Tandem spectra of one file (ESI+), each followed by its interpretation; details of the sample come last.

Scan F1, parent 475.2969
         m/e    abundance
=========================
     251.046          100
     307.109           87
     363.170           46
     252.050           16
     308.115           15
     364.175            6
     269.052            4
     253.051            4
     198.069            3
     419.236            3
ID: [M+H]+ of C28H43O4P; best candidate, uncertain: bis(2,4-ditert-butylphenyl) hydrogen phosphate, CC(C)(C)c1ccc(OP(=O)(O)Oc2ccc(C(C)(C)C)cc2C(C)(C)C)c(C(C)(C)C)c1. Likely class: Organic phosphoric acids and derivatives. Confidence 0.68. Elutes at 8.3 min.
Peak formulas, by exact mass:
  251.046 C12H12O4P+
  307.109 C16H20O4P+
  363.170 C20H28O4P+
Structure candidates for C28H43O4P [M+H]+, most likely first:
  bis(2,4-ditert-butylphenyl) hydrogen phosphate, CC(C)(C)c1ccc(OP(=O)(O)Oc2ccc(C(C)(C)C)cc2C(C)(C)C)c(C(C)(C)C)c1 (68%)
  other (32%)

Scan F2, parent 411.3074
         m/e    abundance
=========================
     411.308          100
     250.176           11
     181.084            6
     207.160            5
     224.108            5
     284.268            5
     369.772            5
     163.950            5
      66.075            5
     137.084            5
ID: Best ion formula, uncertain: C22H44NaO5+. This ion alone may not settle the call. Elutes at 9.0 min.

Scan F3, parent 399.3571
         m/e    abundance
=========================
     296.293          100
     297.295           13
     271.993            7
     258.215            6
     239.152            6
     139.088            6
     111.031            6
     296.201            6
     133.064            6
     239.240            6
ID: Best ion formula, uncertain: C23H47N2O3+. Confidence 0.69. Elutes at 6.7 min.
Peak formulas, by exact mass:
  133.064 C9H9O+
  296.293 C19H38NO+
Structure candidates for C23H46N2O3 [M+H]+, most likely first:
  pendecamaine, CCCCCCCCCCCCCCCC(=O)NCCC[N+](C)(C)CC(=O)[O-] (47%)
  other (53%)

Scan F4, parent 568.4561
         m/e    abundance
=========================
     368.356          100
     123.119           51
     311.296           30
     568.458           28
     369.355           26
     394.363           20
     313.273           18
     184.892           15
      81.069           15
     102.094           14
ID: Best ion formula, uncertain: C33H62NO6+. A better scan would help confirm this. Elutes at 8.5 min.

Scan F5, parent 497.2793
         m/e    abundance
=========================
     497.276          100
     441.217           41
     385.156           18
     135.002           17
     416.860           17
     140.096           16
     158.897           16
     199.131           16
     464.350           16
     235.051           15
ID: Precursor loses C4H8 to 441.217. No formula scored well. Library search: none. Elutes at 8.3 min.

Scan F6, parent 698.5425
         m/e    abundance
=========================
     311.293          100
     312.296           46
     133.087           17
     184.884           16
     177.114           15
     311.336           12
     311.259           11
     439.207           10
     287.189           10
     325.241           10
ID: Likely formula C36H72O11 ([M+NH4]+, ion C36H76NO11+). Confidence 0.75. Elutes at 9.5 min.
Peak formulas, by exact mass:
  133.087 C6H13O3+
  311.293 C20H39O2+
Structure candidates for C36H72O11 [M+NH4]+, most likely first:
  CCCCCCCCCCCCCCCCCC(=O)OCCOCCOCCOCCOCCOCCOCCOCCOCCO (43%)
  other (57%)

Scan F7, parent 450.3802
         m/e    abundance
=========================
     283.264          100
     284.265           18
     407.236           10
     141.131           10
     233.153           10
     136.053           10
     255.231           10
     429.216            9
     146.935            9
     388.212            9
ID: Best ion formula, uncertain: C24H52NO6+. Much of the strong signal is not assigned to this ion. Elutes at 8.9 min.

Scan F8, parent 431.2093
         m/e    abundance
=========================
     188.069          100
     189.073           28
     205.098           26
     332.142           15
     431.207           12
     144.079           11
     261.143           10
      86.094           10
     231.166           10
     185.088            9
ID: No formula scored well. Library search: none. Elutes at 1.5 min.

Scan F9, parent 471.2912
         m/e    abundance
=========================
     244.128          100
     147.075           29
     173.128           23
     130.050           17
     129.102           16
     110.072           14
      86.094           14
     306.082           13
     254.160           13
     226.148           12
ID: Likely formula C21H38N6O6 ([M+H]+, ion C21H39N6O6+). A better scan would help confirm this. Confidence 0.83. Elutes at 0.6 min.
Peak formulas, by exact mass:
  129.102 C6H13N2O+
  130.050 C5H8NO3+
  173.128 C8H17N2O2+
  244.128 C10H18N3O4+
Structure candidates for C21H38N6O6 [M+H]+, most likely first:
  CC(C)C(NC(=O)C(N)CCCCN)C(=O)N1CCCC1C(=O)NC(CCC(N)=O)C(=O)O (in silico) (14%)
  other (86%)

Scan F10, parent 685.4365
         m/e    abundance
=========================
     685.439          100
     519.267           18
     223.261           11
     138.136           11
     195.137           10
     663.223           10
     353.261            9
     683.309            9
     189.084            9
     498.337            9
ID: Composition C42H63NaO4P+; not identified further. This ion alone may not settle the call. Elutes at 8.3 min.

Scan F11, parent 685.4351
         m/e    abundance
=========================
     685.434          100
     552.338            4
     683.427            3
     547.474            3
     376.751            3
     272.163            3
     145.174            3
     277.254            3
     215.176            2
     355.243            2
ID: Best ion formula, uncertain: C42H63NaO4P+. This ion alone may not settle the call. Elutes at 8.9 min.

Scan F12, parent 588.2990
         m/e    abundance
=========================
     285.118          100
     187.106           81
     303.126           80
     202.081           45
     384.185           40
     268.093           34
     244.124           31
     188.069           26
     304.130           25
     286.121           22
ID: Best ion formula, uncertain: C24H42N7O10+. A better scan would help confirm this. Confidence 0.70. Elutes at 2.5 min.
Peak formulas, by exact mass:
  188.069 C11H10NO2+
  244.124 C5H18N5O6+

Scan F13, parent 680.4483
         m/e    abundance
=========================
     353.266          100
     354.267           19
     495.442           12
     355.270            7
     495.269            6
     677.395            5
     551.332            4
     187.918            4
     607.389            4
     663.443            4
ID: Best ion formula, uncertain: C34H67NO10P+. Confidence 0.75. Elutes at 8.5 min.
Peak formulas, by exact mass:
  353.266 C21H37O4+
  495.269 C23H44O9P+
  495.442 C31H59O4+
  551.332 C27H52O9P+

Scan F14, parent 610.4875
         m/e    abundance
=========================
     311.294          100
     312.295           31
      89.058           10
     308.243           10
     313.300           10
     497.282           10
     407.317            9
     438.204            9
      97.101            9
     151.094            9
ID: Fragments with one fitting formula: 97.101 C7H13+, 89.058 C4H9O2+. No formula scored well. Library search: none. Elutes at 9.6 min.

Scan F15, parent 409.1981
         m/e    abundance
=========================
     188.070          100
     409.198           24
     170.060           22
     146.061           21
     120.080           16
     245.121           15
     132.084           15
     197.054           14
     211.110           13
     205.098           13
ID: Fragments with one fitting formula: 120.080 C8H10N+. Often a marker: 120.080 (phenylalanine immonium); isomers are possible. No formula scored well. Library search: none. Elutes at 1.3 min.

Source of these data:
Study organism: Homo sapiens
Acquired on: maXis
Preparation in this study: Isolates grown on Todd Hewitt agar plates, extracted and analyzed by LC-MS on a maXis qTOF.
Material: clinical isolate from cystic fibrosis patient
Medium: Todd Hewitt agar
Dataset: CF Strains Todd Hewitt Agar
Tags: Cystic fibrosis, bacterial isolates
